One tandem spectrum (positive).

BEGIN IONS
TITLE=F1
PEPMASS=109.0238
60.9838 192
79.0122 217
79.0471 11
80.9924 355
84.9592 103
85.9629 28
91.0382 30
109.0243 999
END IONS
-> Mass differences fit C2H4 to 80.9924, CH2O to 79.0122. No formula scored well. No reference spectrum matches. Observed at 16 s.

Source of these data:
Source: Mus musculus
Mass spectrometer: 6545 Q-TOF LC/MS
Preparation in this study: BALF extracted with chloroform-methanol-water (1:3:1); Agilent 6545 Q-TOF, Poroshell 120 SB-C18 reversed-phase column, positive ESI mode, MS1 threshold 1E4, MS2 1E3.
Treatment: no ARDS, untreated
Health: healthy
Material: bronchoalveolar lavage fluid
Extract: chloroform-methanol-water (1:3:1)
Latitude and longitude as deposited: 40.00 N, 83.02 W
Data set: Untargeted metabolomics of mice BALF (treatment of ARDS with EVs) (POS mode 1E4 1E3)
